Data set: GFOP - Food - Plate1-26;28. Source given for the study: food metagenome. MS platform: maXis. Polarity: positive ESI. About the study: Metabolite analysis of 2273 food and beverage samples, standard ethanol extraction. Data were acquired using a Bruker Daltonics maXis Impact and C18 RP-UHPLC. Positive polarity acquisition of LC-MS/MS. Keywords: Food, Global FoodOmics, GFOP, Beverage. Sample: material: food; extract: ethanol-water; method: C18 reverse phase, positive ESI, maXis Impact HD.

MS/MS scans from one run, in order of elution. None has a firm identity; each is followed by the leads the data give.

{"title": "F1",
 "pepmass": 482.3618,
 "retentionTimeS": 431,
 "ms2": [[184.073, 100], [104.107, 95, "C5H14NO+"], [482.362, 80, "precursor"], [124.999, 28, "C2H6O4P+"], [86.096, 12, "C5H12N+"], [185.076, 6], [105.110, 6]]}
Likely the lipid LPC O-16:0 (C24H52NO6P, [M+H]+). Estimated probability 0.74.

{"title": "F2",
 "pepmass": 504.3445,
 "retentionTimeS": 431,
 "ms2": [[168.078, 100], [445.270, 91], [446.272, 21], [104.106, 20, "C5H14NO+"], [504.350, 16], [150.067, 11], [488.352, 10], [132.102, 6, "C6H14NO2+"], [86.097, 5, "C5H12N+"], [242.118, 5], [184.072, 4], [169.079, 4], [447.274, 4], [146.982, 4], [489.358, 3]]}
Likely the lipid LPC O-16:0 (C24H52NO6P, [M+Na]+). This ion alone may not settle the call. Estimated probability 0.70.

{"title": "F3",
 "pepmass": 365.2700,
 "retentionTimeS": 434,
 "ms2": [[365.269, 100, "precursor"], [347.259, 32, "C22H35O3+ (H2O lost)"], [177.126, 9, "C12H17O+"], [135.119, 7], [348.261, 6], [184.074, 5], [135.081, 4], [152.080, 4], [151.073, 4], [111.081, 3], [121.100, 3, "C9H13+"], [167.139, 2], [95.088, 2], [97.061, 2], [165.090, 2, "C10H13O2+"], [263.205, 2]]}
Ion formula probably C22H37O4+. Estimated probability 0.76.

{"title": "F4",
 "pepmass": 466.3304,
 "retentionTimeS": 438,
 "ms2": [[292.300, 100, "C20H38N+"], [310.311, 32], [327.288, 31, "C20H39O3+"], [293.306, 25], [184.074, 23], [155.011, 14], [464.312, 14], [98.984, 14, "H4O4P+"], [390.276, 10, "C20H41NO4P+ (C3H8O2 lost)"], [328.292, 9], [173.024, 9], [446.307, 7], [311.312, 7], [355.151, 5], [463.299, 5], [391.278, 4], [296.294, 4], [307.297, 4]]}
Likely the lipid LPE O-18:1 (C23H48NO6P, [M+H]+). Estimated probability 0.87.

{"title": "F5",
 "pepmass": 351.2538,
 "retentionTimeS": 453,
 "ms2": [[319.227, 100, "C20H31O3+ (CH4O lost)"], [165.091, 84, "C10H13O2+"], [149.096, 79, "C10H13O+"], [181.122, 52, "C11H17O2+"], [121.100, 50, "C9H13+"], [153.128, 48, "C10H17O+"], [163.112, 34, "C11H15O+"], [151.111, 24, "C10H15O+"], [152.081, 19], [180.114, 18, "C11H16O2+•"], [320.230, 17], [351.253, 16, "precursor"], [166.096, 14], [107.085, 14, "C8H11+"], [93.070, 13, "C7H9+"], [305.212, 12], [184.074, 11], [150.101, 10]]}
C21H35O4+; most likely C21H34O4 as [M+H]+. No structure assigned. Estimated probability 0.72.

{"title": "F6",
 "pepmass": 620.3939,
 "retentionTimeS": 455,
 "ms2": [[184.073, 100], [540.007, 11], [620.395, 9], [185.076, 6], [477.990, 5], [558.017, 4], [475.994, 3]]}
Ion formula probably C31H59NO9P+.

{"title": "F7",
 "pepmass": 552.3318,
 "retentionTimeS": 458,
 "ms2": [[367.321, 100, "C23H43O3+"], [184.073, 81], [368.324, 22], [155.011, 16, "C3H8O5P+"], [380.316, 14, "C23H42NO3+"], [173.021, 9, "C3H10O6P+"], [293.284, 8, "C20H37O+"], [98.983, 5, "H4O4P+"], [185.077, 5], [88.039, 5, "C3H6NO2+"], [447.289, 4], [381.320, 4]]}
A weak lead: LPS 20:1, C26H50NO9P, [M+H]+. Estimated probability 0.62.

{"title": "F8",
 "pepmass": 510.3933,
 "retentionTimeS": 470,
 "ms2": [[184.073, 100], [510.393, 97, "precursor"], [104.107, 94, "C5H14NO+"], [341.306, 80, "C21H41O3+"], [124.999, 21, "C2H6O4P+"], [86.097, 10, "C5H12N+"], [155.010, 9, "C3H8O5P+"], [105.110, 8], [185.075, 7], [342.310, 7], [173.022, 4], [508.379, 3], [85.102, 3]]}
Likely the lipid LPC O-18:0 (C26H56NO6P, [M+H]+). Estimated probability 0.74.

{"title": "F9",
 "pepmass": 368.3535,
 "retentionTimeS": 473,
 "ms2": [[309.279, 100, "C20H37O2+ (C3H9N lost)"], [310.282, 23], [368.353, 12, "precursor"]]}
A weak lead: FA 18:1 ester of choline, C23H46NO2, [M]+. Estimated probability 0.64.

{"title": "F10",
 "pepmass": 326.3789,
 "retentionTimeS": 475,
 "ms2": [[326.378, 100, "precursor"], [186.221, 21, "C12H28N+"], [121.100, 3], [135.116, 3], [187.227, 3], [145.099, 2], [131.081, 2], [81.069, 2], [184.206, 2, "C12H26N+"], [117.065, 2]]}
[M]+ of C22H48N; a weak lead is Didecyl-dimethylammonium, CCCCCCCCCC[N+](C)(C)CCCCCCCCCC or something close to it. Estimated probability 0.55.
Candidates for C22H48N [M]+, with the chance of each: Didecyl-dimethylammonium, CCCCCCCCCC[N+](C)(C)CCCCCCCCCC: 55% | something else: 45%

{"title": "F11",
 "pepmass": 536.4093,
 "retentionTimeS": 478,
 "ms2": [[184.073, 100], [104.106, 40, "C5H14NO+"], [367.321, 35, "C23H43O3+"], [536.407, 31, "precursor"], [124.999, 10, "C2H6O4P+"], [368.321, 7], [86.096, 5, "C5H12N+"], [185.078, 4], [155.009, 4], [520.375, 3]]}
A weak lead: LPC O-20:1, C28H58NO6P, [M+H]+. Estimated probability 0.92.

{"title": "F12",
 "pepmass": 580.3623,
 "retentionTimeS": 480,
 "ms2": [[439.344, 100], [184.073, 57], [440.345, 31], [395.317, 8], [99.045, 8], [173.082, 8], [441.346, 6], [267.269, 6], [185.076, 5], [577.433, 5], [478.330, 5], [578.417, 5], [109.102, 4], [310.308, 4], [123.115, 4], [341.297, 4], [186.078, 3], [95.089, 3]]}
Ion formula C28H55NO9P+; adduct and structure open.

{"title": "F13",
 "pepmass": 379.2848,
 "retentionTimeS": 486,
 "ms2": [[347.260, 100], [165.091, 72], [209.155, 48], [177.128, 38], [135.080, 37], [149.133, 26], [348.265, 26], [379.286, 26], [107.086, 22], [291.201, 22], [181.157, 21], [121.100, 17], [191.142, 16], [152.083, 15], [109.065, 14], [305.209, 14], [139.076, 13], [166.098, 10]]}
Ion formula C23H39O4+; adduct and structure open.

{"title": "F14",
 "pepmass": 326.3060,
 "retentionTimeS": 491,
 "ms2": [[308.296, 100], [309.283, 62], [83.086, 39, "C6H11+"], [95.085, 39, "C7H11+"], [135.117, 29, "C10H15+"], [97.100, 28, "C7H13+"], [107.085, 27, "C8H11+"], [93.069, 25, "C7H9+"], [121.100, 23, "C9H13+"], [326.302, 19, "precursor"], [62.062, 18], [149.133, 18], [81.071, 16], [109.101, 13, "C8H13+"], [247.241, 12, "C18H31+ (C2H9NO2 lost)"], [69.070, 12, "C5H9+"], [310.285, 11], [265.253, 10, "C18H33O+ (C2H7NO lost)"]]}
Ion formula C20H40NO2+; adduct and structure open. Likely class: Organonitrogen compounds. Estimated probability 1.00.

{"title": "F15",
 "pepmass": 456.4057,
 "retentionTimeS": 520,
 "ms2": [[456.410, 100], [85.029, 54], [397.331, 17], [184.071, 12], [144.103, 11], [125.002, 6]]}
Precursor loses C3H9N to 397.331. Tentative formulas, best first: C27H54NO4+ (score 0.70, explains 72%). Under C27H54NO4+: fragment formulas: 397.331 C24H45O4+, 85.029 C4H5O2+. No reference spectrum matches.

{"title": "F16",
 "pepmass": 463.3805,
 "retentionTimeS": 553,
 "ms2": [[177.091, 100, "C11H13O2+"], [445.370, 71], [139.074, 60, "C8H11O2+"], [137.059, 40, "C8H9O2+"], [403.355, 37, "C27H47O2+ (C2H4O2 lost)"], [165.054, 32, "C9H9O3+"], [179.071, 24], [178.092, 24], [184.076, 20], [417.371, 19, "C28H49O2+ (CH2O2 lost)"], [151.075, 18, "C9H11O2+"], [446.374, 16], [399.359, 15, "C28H47O+ (CH2O2 + H2O lost)"], [193.083, 13], [427.358, 13, "C29H47O2+ (2 H2O lost)"], [149.095, 12, "C10H13O+"], [167.072, 11], [217.122, 11, "C14H17O2+"]]}
C29H51O4+; most likely C29H50O4 as [M+H]+. No structure assigned. Estimated probability 0.75.
Candidates for C29H50O4 [M+H]+, with the chance of each: Alpha-Tocospiro A, CC(=O)C1(O)C(C)=C(C)C(=O)C12CCC(C)(CCCC(C)CCCC(C)CCCC(C)C)O2: 8% | CC(=O)C12OC(C)(CCCC(C)CCCC(C)CCCC(C)C)CCC1(O)C(=O)C(C)=C2C: 4% | CC1=C2CCC(C)(CCCC(C)CCCC(C)CCCC(C)C)OC23OC3(C)C(C)(O)C1=O: 4% | CC1=C(C)C(=O)C2(CCC(C)(O)CCCC(C)CCCC(C)CCCC(C)C)OC2(C)C1=O: 3% | something else: 81%

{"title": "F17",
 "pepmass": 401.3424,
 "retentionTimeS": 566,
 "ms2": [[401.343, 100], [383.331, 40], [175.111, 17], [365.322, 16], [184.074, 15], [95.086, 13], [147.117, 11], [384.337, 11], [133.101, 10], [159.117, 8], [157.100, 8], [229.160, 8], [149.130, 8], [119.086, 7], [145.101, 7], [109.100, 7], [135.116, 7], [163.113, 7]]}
Precursor loses H2O to 383.331. By mass alone: 157.100 C12H13+, 147.117 C11H15+, 145.101 C11H13+, 135.116 C10H15+, 133.101 C10H13+, 109.100 C8H13+, 95.086 C7H11+. Formula: undetermined. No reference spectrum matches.

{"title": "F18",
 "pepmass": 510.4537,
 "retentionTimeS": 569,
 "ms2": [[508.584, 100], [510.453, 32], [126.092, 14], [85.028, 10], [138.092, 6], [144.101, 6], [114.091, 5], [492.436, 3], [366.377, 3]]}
Ion formula probably C31H60NO4+. Some main peaks are unassigned, so the spectrum may be mixed.

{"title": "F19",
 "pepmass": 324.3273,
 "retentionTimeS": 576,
 "ms2": [[324.327, 100, "precursor"], [306.316, 17, "C21H40N+ (H2O lost)"], [307.322, 2], [72.046, 2], [308.316, 1], [296.333, 1], [124.114, 1], [266.283, 1], [322.316, 1]]}
C21H42NO+; most likely C21H41NO as [M+H]+. No structure assigned. Estimated probability 0.76.

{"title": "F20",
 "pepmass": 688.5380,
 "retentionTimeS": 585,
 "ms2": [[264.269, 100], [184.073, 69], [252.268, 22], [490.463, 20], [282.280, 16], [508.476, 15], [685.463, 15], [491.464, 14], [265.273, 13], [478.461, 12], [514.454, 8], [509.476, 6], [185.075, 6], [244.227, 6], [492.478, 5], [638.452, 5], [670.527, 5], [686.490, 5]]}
Formula: undetermined. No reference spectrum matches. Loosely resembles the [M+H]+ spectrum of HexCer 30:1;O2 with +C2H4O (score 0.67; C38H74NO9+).

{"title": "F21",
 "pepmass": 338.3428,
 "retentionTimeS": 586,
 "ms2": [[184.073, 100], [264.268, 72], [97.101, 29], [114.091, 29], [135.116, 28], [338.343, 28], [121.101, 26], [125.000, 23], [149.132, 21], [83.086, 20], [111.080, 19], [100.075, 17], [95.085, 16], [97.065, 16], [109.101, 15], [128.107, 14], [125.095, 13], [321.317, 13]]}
By mass alone: 135.116 C10H15+, 128.107 C7H14NO+, 121.101 C9H13+, 114.091 C6H12NO+, 111.080 C7H11O+, 109.101 C8H13+, 97.101 C7H13+, 97.065 C6H9O+, 95.085 C7H11+, 83.086 C6H11+. Formula: undetermined. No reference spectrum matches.

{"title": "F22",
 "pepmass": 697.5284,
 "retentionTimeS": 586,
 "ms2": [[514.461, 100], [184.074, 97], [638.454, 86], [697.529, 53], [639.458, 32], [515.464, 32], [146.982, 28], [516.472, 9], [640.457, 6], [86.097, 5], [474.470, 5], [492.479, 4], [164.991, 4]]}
Precursor loses C3H9N to 638.454. By mass alone: 86.097 C5H12N+. Formula: undetermined. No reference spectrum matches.

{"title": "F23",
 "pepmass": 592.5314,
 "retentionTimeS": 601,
 "ms2": [[290.248, 100, "C19H32NO+"], [181.159, 37, "C12H21O+"], [308.258, 34, "C19H34NO2+"], [284.295, 25, "C18H38NO+"], [574.524, 24], [278.249, 24, "C18H32NO+"], [556.514, 22], [291.252, 21], [184.073, 20], [94.065, 16, "C6H8N+"], [376.362, 12], [575.526, 9], [273.221, 9, "C19H29O+"], [82.064, 9, "C5H8N+"], [557.517, 8], [261.226, 7], [279.252, 6], [260.237, 6, "C18H30N+"]]}
Likely the lipid Cer 37:3;O3 (C37H69NO4, [M+H]+). Estimated probability 0.70.

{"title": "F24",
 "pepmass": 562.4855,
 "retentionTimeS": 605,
 "ms2": [[178.122, 100, "C11H16NO+"], [544.476, 25], [196.132, 20, "C11H18NO2+"], [179.125, 14], [160.113, 11], [161.096, 9, "C11H13O+"], [545.480, 8], [82.065, 5, "C5H8N+"], [166.123, 4, "C10H16NO+"], [148.112, 4], [184.071, 4], [150.127, 3], [310.311, 3]]}
A weak lead: Cer 35:4;O3, C35H63NO4, [M+H]+. Estimated probability 0.66.

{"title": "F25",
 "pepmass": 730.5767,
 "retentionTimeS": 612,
 "ms2": [[184.074, 100], [339.290, 81], [727.474, 27], [727.973, 21], [728.474, 16], [340.292, 14], [392.292, 11], [185.074, 10], [728.532, 8], [307.300, 7, "C21H39O+"], [337.275, 7], [294.316, 6, "C20H40N+"], [308.295, 6, "C20H38NO+"], [589.560, 5], [265.251, 5, "C18H33O+"], [728.970, 4], [590.562, 4, "C35H77NO3P+"], [149.134, 4]]}
Ion formula probably C41H81NO7P+. Likely class: Glycerophospholipids. Estimated probability 0.86.
